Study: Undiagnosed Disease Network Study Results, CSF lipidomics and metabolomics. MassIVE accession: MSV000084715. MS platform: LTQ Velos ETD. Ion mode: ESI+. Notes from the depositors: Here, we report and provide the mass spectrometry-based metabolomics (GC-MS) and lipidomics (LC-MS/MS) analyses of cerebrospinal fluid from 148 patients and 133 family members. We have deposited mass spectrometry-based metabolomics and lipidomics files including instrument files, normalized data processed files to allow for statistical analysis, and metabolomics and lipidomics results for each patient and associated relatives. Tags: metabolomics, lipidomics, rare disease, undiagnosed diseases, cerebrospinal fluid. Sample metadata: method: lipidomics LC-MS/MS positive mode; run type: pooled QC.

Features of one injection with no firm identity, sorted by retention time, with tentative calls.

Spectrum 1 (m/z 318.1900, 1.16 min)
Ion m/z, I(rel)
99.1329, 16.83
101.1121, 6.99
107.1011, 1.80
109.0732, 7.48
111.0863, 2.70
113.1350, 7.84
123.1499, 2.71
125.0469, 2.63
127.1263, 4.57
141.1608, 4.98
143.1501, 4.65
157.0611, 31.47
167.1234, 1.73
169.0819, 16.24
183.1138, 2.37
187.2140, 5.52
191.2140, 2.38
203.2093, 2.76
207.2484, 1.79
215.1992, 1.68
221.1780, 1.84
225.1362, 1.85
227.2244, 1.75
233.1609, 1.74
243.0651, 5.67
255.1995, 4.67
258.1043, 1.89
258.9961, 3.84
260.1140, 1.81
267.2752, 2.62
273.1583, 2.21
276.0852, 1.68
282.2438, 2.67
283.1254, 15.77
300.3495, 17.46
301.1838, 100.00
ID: Ion formula C15H28NO6+; adduct and structure open. A better scan would help confirm this. Much of the strong signal is not assigned to this ion.

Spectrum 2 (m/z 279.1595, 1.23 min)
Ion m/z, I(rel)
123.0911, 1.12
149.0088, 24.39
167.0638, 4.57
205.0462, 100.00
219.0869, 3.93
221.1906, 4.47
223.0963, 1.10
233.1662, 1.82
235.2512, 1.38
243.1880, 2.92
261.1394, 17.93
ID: Ion formula C16H23O4+; adduct and structure open. A better scan would help confirm this. Much of the strong signal is not assigned to this ion.

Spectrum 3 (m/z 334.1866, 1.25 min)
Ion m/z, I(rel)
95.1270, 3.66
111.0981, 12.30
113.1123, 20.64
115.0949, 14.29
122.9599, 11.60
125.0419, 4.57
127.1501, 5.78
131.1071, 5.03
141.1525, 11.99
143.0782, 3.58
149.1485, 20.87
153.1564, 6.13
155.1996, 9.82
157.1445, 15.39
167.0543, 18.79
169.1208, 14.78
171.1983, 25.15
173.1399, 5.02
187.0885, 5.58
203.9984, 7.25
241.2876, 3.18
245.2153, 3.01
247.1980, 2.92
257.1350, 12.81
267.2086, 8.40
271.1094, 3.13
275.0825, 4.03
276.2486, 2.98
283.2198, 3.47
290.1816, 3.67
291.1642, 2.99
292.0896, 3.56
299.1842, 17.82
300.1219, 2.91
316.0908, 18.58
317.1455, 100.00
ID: Low-mass fragments fit 173.1399 C7H17N4O+, 131.1071 C7H15O2+.

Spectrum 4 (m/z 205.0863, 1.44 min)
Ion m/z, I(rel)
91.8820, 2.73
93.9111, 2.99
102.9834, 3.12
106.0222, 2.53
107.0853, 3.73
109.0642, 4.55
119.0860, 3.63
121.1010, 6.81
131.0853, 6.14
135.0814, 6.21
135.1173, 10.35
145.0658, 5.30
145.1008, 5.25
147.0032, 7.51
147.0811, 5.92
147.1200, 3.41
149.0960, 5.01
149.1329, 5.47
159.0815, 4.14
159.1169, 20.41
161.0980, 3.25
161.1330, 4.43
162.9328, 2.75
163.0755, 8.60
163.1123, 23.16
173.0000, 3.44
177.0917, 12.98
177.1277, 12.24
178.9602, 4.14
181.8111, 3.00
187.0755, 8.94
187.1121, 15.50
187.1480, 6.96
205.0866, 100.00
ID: Tentative composition C12H13O3+. A better scan would help confirm this.

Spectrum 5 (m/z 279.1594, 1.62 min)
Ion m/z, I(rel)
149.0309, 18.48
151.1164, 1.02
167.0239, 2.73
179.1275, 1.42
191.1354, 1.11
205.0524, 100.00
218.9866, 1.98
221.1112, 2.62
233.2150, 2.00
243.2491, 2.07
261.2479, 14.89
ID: Ion formula C16H23O4+; adduct and structure open. A better scan would help confirm this. Much of the strong signal is not assigned to this ion.

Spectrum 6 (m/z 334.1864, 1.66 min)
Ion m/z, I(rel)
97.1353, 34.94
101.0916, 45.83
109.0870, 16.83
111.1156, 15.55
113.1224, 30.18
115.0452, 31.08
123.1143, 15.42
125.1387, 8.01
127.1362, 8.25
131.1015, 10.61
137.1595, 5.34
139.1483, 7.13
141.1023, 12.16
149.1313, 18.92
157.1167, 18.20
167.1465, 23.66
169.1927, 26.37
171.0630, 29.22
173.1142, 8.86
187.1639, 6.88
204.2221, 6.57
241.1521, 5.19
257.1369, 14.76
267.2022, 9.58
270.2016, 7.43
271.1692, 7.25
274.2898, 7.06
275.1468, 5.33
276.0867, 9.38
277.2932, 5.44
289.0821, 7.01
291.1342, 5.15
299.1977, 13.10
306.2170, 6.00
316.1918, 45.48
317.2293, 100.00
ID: Tentative composition C15H28NO7+. A better scan would help confirm this. Much of the strong signal is not assigned to this ion.

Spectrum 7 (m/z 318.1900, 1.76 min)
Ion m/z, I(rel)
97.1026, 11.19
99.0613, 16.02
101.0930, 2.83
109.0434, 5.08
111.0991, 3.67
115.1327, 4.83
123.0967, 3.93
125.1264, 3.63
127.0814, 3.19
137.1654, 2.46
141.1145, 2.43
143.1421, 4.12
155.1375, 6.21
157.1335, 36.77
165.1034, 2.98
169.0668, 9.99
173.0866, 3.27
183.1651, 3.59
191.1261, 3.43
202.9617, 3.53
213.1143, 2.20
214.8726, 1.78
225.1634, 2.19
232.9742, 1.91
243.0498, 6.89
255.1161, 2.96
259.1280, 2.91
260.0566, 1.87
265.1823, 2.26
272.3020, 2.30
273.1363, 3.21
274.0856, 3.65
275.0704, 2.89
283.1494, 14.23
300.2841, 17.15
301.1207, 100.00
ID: Ion formula C15H28NO6+; adduct and structure open. A better scan would help confirm this. Much of the strong signal is not assigned to this ion.

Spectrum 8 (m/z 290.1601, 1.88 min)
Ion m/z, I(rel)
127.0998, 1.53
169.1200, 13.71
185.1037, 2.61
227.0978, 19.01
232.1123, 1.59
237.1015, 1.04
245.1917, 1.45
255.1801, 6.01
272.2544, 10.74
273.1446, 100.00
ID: Ion formula C13H24NO6+; adduct and structure open. A better scan would help confirm this. Much of the strong signal is not assigned to this ion.

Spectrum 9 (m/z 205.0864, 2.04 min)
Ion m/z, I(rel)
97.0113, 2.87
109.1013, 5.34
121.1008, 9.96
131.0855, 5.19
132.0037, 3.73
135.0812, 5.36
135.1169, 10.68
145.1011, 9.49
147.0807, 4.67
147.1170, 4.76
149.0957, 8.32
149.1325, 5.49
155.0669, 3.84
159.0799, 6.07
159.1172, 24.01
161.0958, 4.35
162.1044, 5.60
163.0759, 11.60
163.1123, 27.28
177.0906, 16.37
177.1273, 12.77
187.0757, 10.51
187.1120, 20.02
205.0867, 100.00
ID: Tentative composition C12H13O3+. A better scan would help confirm this.

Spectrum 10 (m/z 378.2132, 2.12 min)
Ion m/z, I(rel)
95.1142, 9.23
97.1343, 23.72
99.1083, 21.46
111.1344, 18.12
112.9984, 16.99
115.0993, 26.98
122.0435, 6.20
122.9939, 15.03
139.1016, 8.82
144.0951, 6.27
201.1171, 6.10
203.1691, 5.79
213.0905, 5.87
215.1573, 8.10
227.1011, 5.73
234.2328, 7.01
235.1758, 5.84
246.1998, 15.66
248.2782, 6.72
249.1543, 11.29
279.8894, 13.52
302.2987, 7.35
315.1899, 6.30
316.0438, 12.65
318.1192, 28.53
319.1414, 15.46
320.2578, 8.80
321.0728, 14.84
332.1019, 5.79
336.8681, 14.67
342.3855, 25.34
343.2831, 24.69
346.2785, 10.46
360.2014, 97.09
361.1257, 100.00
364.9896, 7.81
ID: Tentative composition C17H32NO8+. A better scan would help confirm this.

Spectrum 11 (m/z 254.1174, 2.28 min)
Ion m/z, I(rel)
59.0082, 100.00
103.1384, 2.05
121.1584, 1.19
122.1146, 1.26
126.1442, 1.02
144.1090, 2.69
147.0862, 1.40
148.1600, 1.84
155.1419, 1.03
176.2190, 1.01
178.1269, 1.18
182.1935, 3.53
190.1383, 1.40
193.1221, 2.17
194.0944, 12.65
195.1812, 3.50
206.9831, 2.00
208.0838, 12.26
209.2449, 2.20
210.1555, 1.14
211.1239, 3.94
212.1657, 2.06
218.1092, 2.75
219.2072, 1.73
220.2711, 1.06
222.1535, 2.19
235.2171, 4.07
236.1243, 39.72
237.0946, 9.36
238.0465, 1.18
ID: Tentative composition C16H16NO2+. A better scan would help confirm this. Much of the strong signal is not assigned to this ion.

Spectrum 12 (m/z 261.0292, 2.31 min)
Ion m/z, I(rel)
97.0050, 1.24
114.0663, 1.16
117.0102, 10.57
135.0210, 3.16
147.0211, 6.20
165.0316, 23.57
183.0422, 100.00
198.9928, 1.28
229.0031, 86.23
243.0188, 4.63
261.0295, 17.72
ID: Likely metal adduct ion. Confidence 0.72.

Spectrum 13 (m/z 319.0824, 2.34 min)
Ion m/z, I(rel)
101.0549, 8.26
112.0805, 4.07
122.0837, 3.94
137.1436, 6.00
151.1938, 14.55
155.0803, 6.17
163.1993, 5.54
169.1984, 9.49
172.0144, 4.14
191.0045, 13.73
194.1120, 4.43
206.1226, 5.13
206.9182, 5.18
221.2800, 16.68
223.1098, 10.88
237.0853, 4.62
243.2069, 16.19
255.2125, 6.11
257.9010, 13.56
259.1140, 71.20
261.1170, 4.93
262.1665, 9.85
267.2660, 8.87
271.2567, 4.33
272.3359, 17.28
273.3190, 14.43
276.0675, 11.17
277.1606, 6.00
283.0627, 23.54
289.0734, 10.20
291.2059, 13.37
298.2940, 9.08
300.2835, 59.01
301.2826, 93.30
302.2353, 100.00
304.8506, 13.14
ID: Neutral losses: CH2O to 289.0734, 2 H2O to 283.0627.

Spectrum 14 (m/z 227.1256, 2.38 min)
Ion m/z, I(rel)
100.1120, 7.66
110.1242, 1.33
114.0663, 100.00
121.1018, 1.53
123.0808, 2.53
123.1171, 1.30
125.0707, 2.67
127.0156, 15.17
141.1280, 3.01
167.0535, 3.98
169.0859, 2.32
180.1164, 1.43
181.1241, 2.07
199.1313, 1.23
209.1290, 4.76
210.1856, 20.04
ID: The ion at 114.0663 would be the monomer if this is a proton-bound dimer. Ranked ion formulas (unconfirmed): C8H15N6O2+ 0.11. Low-mass fragments fit 114.0663 C4H8N3O+.

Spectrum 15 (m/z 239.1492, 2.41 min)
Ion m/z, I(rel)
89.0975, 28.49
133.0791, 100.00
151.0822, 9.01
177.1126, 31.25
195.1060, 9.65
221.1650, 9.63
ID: Ion formula C10H23O6+; adduct and structure open. A better scan would help confirm this. Much of the strong signal is not assigned to this ion.

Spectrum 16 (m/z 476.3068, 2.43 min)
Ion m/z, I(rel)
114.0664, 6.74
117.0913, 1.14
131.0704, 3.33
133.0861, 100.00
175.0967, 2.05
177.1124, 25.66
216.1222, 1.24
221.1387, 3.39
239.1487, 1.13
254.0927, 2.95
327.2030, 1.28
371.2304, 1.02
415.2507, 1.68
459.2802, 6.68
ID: Peaks explained: 459.2802 C20H43O11+, 177.1124 C8H17O4+, 133.0861 C6H13O3+. [M+NH4]+ of C20H42O11, probably decaethylene glycol, OCCOCCOCCOCCOCCOCCOCCOCCOCCOCCO. Confidence 0.86.
Candidates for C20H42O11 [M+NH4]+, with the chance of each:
  decaethylene glycol, OCCOCCOCCOCCOCCOCCOCCOCCOCCOCCO (0.86)
  none of these (0.14)
